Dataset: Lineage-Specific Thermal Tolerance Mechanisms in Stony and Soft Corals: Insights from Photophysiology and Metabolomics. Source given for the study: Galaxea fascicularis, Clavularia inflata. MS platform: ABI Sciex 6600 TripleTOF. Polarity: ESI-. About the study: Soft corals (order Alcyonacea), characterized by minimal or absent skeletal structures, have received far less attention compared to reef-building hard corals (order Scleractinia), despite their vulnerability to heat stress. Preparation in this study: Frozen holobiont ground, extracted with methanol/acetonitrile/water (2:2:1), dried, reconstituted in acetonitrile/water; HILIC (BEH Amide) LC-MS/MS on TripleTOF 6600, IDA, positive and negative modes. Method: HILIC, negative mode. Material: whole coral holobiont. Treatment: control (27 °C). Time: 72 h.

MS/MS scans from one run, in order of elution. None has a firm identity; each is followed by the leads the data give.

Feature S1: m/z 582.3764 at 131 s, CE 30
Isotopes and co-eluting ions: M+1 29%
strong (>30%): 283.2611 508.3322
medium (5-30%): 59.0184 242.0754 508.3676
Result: Ion formula probably C28H57NO9P-. A better scan would help confirm this. Some main peaks are unassigned, so the spectrum may be mixed.

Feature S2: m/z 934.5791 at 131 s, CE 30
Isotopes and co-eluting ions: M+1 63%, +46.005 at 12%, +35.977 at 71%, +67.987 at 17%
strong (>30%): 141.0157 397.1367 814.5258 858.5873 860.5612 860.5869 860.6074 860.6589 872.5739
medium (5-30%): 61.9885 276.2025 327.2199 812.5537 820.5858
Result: Ion formula probably C51H85NO12P-.

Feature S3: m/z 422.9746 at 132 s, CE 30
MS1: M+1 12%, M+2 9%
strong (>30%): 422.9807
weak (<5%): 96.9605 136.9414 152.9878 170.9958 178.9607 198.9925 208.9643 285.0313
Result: Reads as inorganic or metal-containing ion. A better scan would help confirm this.

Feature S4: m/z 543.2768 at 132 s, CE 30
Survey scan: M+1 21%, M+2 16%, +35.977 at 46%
strong (>30%): 253.0854 [C16H13O3-] 307.1917 [C18H27O4-] 422.9767
medium (5-30%): 83.0486 129.0529 253.1034 [C20H13-] 289.1753 289.1877
Result: Ion formula probably C27H43O11-. A better scan would help confirm this.

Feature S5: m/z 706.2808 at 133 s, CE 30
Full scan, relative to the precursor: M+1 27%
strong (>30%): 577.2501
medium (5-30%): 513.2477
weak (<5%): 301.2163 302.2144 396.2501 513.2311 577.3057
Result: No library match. Candidate ion formulas, none certain: C31H49NO15P- (100% of fragment height). Top candidate: [M-H]- of C31H50NO15P.

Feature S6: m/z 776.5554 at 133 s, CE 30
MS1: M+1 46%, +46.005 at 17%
strong (>30%): 776.5596 [C45H79NO7P- precursor]
medium (5-30%): 331.2590
weak (<5%): 259.2299 [C18H29N-•] 301.2140 303.2324 [C20H31O2-] 327.2264 329.2473 [C22H33O2-] 462.2970 [C23H45NO6P-] 702.5293 702.5629 [C43H77NO4P- (loss of C2H2O3)] 774.5187
Result: The ion is C45H79NO7P-. Class: Glycerophospholipids.

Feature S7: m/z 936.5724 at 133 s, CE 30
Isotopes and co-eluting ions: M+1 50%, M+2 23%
strong (>30%): 862.5405
medium (5-30%): 876.6239
weak (<5%): 141.0174 327.2343 [C22H31O2-] 448.3169 722.5120 774.5162 814.5995 822.5994 896.6552
Result: Probably PC 44:12, C52H80NO8P, as [M+CH3COO]-.

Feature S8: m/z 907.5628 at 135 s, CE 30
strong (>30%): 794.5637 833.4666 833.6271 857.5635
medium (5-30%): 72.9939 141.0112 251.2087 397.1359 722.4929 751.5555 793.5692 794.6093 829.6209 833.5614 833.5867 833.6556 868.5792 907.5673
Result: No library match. No confident formula. Losses from the precursor: C2H2O3 to 833.5614. By mass alone: 72.9939 C2HO3-.
